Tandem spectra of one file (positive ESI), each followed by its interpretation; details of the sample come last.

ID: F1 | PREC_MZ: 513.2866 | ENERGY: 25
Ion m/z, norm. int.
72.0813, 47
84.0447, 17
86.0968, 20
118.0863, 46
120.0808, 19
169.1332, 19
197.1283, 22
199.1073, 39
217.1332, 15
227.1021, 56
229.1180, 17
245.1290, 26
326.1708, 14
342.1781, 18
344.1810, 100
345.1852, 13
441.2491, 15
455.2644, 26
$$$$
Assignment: By mass alone: 169.1332 C9H17N2O+, 120.0808 C8H10N+, 118.0863 C5H12NO2+, 86.0968 C5H12N+, 84.0447 C4H6NO+, 72.0813 C4H10N+. Formula: undetermined. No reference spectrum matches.

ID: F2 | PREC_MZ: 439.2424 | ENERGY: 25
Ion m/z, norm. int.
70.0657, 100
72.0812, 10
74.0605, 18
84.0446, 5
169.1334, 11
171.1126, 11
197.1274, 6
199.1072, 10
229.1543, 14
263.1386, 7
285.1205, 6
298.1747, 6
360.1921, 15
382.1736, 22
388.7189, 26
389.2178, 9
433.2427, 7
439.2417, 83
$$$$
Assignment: By mass alone: 171.1126 C8H15N2O2+, 169.1334 C9H17N2O+, 84.0446 C4H6NO+, 74.0605 C3H8NO+, 72.0812 C4H10N+. Formula: undetermined. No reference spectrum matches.

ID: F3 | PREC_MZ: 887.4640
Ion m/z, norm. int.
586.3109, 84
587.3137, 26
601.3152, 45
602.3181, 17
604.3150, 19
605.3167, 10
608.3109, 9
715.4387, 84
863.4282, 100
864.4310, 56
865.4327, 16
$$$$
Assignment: Ion formula C46H63N8O10+; adduct and structure open. This scan alone may not settle the call.

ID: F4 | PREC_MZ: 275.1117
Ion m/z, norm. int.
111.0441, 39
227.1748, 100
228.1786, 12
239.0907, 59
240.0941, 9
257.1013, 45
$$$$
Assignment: Ion formula probably C12H19O7+. This scan alone may not settle the call.
Peak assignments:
257.1013 C12H17O6+ (loss of H2O)
239.0907 C12H15O5+ (loss of 2 H2O)
111.0441 C6H7O2+ (loss of C6H12O5)

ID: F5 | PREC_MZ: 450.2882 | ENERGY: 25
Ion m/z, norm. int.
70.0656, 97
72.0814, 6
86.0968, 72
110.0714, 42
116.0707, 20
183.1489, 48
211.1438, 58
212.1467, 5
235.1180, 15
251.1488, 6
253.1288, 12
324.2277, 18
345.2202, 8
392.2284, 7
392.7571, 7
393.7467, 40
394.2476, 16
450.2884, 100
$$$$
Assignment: By mass alone: 116.0707 C5H10NO2+, 110.0714 C5H8N3+, 86.0968 C5H12N+, 70.0656 C4H8N+. Formula: undetermined. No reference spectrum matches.

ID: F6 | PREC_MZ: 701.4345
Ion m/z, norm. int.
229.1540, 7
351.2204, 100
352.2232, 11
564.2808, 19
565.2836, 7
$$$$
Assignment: Ion formula probably C35H57N8O7+. This scan alone may not settle the call.
Peak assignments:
351.2204 C23H29NO2+•
229.1540 C11H21N2O3+

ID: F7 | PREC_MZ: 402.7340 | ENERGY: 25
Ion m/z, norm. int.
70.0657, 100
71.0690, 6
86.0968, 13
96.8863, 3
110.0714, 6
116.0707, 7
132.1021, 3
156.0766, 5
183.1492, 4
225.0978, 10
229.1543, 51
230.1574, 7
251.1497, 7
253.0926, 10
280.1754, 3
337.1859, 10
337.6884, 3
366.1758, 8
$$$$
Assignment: By mass alone: 116.0707 C5H10NO2+, 110.0714 C5H8N3+, 86.0968 C5H12N+. Formula: undetermined. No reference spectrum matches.

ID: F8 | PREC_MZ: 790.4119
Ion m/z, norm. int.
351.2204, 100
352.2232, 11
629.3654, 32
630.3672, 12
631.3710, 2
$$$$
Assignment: Tentatively CCC(C)C(NC(=O)C1CCCN1C(=O)CNC(=O)C1CCCN1C(=O)C(Cc1ccccc1)NC(=O)C1CCCN1C(=O)C(N)Cc1ccc(O)cc1)C(=O)O or a related isomer (C41H55N7O9, [M+H]+). This scan alone may not settle the call.
Ranked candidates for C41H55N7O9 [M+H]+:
64% CCC(C)C(NC(=O)C1CCCN1C(=O)CNC(=O)C1CCCN1C(=O)C(Cc1ccccc1)NC(=O)C1CCCN1C(=O)C(N)Cc1ccc(O)cc1)C(=O)O
3% CC(C)CC(NC(=O)C1CCCN1C(=O)CNC(=O)C1CCCN1C(=O)C(Cc1ccccc1)NC(=O)C1CCCN1C(=O)C(N)Cc1ccc(O)cc1)C(=O)O (in silico)
33% something else
Peak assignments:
629.3654 C32H49N6O7+ (loss of C9H7NO2)
351.2204 C23H29NO2+•

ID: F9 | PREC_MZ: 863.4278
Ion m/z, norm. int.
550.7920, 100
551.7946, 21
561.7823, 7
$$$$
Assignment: Ion formula C43H59N8O11+; adduct and structure open. This scan alone may not settle the call. Much of the strong signal is not assigned to this ion.

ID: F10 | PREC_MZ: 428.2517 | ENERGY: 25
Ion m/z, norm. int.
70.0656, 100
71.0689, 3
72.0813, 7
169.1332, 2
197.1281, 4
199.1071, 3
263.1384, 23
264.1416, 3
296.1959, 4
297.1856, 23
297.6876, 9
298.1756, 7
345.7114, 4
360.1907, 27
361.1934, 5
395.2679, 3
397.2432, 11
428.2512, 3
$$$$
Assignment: Precursor loses C5H8 to 360.1907. By mass alone: 72.0813 C4H10N+, 70.0656 C4H8N+. Formula: undetermined. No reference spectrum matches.

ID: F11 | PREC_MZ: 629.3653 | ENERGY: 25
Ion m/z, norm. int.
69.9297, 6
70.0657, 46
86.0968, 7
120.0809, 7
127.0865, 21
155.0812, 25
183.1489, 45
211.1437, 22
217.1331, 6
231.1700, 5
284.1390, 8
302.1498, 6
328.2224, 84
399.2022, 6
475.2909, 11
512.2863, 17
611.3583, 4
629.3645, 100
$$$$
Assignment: Tentatively CCC(C)C(NC(=O)C1CCCN1C(=O)C(Cc1ccccc1)NC(=O)C1CCCN1C(=O)CN)C(=O)NC(C(=O)O)C(C)C or a related isomer (C32H48N6O7, [M+H]+). Class: Polypeptides.
Ranked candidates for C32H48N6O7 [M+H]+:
42% CCC(C)C(NC(=O)C1CCCN1C(=O)C(Cc1ccccc1)NC(=O)C1CCCN1C(=O)CN)C(=O)NC(C(=O)O)C(C)C
7% CC(C)CC(NC(=O)C1CCCN1C(=O)C(Cc1ccccc1)NC(=O)C1CCCN1C(=O)CN)C(=O)NC(C(=O)O)C(C)C (in silico)
51% something else
Peak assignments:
629.3645 precursor
512.2863 C27H38N5O5+ (loss of C5H11NO2)
475.2909 C25H39N4O5+ (loss of C7H10N2O2)
399.2022 C21H27N4O4+
328.2224 C16H30N3O4+
302.1498 C16H20N3O3+
284.1390 C16H18N3O2+
231.1700 C11H23N2O3+
217.1331 C13H17N2O+
211.1437 C11H19N2O2+
183.1489 C10H19N2O+
155.0812 C7H11N2O2+
127.0865 C6H11N2O+
120.0809 C8H10N+
86.0968 C5H12N+
70.0657 C4H8N+

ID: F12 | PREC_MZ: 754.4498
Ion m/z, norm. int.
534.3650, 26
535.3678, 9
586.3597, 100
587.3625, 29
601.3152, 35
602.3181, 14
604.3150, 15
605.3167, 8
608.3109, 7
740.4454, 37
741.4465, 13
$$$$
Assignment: Ion C39H60N7O8+, likely [M+H]+ of C39H59N7O8; structure open. Class: Polypeptides. This scan alone may not settle the call.
Ranked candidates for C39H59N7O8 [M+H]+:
7% CC(C)C(NC(=O)C1CCCN1)C(=O)NC(C(=O)NC(C(=O)N1CCCC1C(=O)N1CCCC1C(=O)NC(Cc1ccccc1)C(=O)O)C(C)C)C(C)C (in silico)
4% CC(C)C(N)C(=O)N1CCCC1C(=O)NC(C(=O)NC(C(=O)N1CCCC1C(=O)N1CCCC1C(=O)NC(Cc1ccccc1)C(=O)O)C(C)C)C(C)C (in silico)
89% something else
Peak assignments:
604.3150 C35H44N2O7+•
586.3597 C31H48N5O6+ (loss of C8H12N2O2)
534.3650 C28H48N5O5+

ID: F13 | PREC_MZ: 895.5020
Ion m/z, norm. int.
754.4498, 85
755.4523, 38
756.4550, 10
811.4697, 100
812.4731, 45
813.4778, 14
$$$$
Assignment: Tentatively CCC(C)C(NC(=O)C1CCCN1C(=O)CN)C(=O)NC(C(=O)NC(CC(C)C)C(=O)NC(CC(N)=O)C(=O)N1CCCC1C(=O)NC(Cc1c[nH]c2ccccc12)C(=O)O)C(C)C or a related isomer (C44H66N10O10, [M+H]+). This scan alone may not settle the call.
Peak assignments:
811.4697 C41H63N8O9+ (loss of C3H4N2O)
754.4498 C39H60N7O8+ (loss of C5H7N3O2)

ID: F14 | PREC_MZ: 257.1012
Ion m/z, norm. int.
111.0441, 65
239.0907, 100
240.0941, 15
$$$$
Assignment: Ion formula C12H17O6+; adduct and structure open.
Peak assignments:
239.0907 C12H15O5+ (loss of H2O)
111.0441 C6H7O2+ (loss of C6H10O4)

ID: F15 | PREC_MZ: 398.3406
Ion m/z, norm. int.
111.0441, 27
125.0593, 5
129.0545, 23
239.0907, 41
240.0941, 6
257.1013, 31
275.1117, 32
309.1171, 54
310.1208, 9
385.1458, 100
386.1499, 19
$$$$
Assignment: By mass alone: 129.0545 C6H9O3+, 111.0441 C6H7O2+. Formula: undetermined. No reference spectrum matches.

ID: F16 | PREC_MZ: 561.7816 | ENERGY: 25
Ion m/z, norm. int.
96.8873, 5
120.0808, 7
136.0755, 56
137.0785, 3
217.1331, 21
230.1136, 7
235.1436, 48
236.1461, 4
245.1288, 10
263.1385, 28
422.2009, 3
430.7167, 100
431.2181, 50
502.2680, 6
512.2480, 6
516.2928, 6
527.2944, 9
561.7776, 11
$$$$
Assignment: By mass alone: 136.0755 C8H10NO+, 120.0808 C8H10N+. Formula: undetermined. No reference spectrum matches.

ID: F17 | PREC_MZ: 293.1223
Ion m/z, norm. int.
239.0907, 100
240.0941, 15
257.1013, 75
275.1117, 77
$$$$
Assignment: Ion formula probably C12H21O8+.
Peak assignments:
275.1117 C12H19O7+ (loss of H2O)
257.1013 C12H17O6+ (loss of 2 H2O)
239.0907 C12H15O5+ (loss of 3 H2O)

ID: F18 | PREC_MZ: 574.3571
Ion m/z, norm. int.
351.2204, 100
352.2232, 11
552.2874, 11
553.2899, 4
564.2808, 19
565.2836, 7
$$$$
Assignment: Ion formula C28H49N5NaO6+; adduct and structure open. This ion alone may not settle the call.

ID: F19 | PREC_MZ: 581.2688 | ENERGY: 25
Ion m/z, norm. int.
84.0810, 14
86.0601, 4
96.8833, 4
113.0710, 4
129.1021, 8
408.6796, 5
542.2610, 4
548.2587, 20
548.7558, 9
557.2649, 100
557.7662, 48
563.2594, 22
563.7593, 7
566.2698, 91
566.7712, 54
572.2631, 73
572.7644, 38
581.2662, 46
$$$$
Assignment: Precursor loses H2O to 563.2594. By mass alone: 129.1021 C6H13N2O+, 84.0810 C5H10N+. Formula: undetermined. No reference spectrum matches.

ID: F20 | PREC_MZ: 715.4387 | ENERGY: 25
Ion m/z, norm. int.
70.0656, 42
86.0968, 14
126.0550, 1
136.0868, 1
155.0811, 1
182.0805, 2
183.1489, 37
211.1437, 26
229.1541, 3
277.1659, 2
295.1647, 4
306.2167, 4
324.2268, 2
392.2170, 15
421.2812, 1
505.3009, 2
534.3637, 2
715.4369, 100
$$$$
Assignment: By mass alone: 86.0968 C5H12N+, 70.0656 C4H8N+. Formula: undetermined. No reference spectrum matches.

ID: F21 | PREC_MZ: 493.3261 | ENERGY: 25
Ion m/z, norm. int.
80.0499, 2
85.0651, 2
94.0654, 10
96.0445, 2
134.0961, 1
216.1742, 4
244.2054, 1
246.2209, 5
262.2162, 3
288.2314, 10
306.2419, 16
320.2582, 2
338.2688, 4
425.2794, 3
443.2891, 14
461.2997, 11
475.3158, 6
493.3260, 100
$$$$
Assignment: Ion formula probably C27H45N2O6+.
Peak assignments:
493.3260 precursor
475.3158 C27H43N2O5+ (loss of H2O)
425.2794 C26H37N2O3+ (loss of CH8O3)
338.2688 C20H36NO3+ (loss of C7H9NO3)
320.2582 C20H34NO2+ (loss of C7H11NO4)
288.2314 C19H30NO+
262.2162 C17H28NO+
246.2209 C17H28N+
244.2054 C17H26N+
216.1742 C15H22N+
134.0961 C9H12N+
96.0445 C5H6NO+
94.0654 C6H8N+
85.0651 C5H9O+
80.0499 C5H6N+

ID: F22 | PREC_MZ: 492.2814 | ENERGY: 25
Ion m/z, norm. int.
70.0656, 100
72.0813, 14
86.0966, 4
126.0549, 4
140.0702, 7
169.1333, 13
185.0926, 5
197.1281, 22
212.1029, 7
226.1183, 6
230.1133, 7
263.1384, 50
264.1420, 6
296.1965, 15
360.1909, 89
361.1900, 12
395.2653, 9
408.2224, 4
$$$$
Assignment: By mass alone: 169.1333 C9H17N2O+, 140.0702 C7H10NO2+, 72.0813 C4H10N+, 70.0656 C4H8N+. Formula: undetermined. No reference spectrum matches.

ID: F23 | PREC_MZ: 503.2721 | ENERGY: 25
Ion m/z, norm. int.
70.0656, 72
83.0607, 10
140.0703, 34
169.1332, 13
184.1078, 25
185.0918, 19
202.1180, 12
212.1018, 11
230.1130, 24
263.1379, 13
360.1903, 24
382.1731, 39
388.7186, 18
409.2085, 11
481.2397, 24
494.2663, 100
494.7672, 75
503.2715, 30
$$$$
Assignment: By mass alone: 169.1332 C9H17N2O+, 140.0703 C7H10NO2+, 83.0607 C4H7N2+, 70.0656 C4H8N+. Formula: undetermined. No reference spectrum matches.

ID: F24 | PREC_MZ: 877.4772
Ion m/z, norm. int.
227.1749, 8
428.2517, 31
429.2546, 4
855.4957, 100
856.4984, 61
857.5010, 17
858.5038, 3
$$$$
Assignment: Ion formula C43H66N8NaO10+; adduct and structure open. This scan alone may not settle the call. Much of the strong signal is not assigned to this ion.

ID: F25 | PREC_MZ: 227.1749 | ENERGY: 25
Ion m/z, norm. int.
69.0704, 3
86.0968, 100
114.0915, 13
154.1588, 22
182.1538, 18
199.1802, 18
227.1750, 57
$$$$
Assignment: Tentatively Cyclo(L-leucyl-leucyl), CC(C)CC1NC(=O)C(CC(C)C)NC1=O or a related isomer (C12H22N2O2, [M+H]+). Class: Carboxylic acids and derivatives.
Ranked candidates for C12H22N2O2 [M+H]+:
51% Cyclo(L-leucyl-leucyl), CC(C)CC1NC(=O)C(CC(C)C)NC1=O
4% Cyclo-(Leu-Ile), CCC(C)C1N=C(O)C(CC(C)C)N=C1O
45% something else
Peak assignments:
227.1750 precursor
199.1802 C11H23N2O+ (loss of CO)
182.1538 C11H20NO+ (loss of CH3NO)
154.1588 C10H20N+ (loss of C2H3NO2)
114.0915 C6H12NO+ (loss of C6H11NO)
86.0968 C5H12N+ (loss of C7H11NO2)
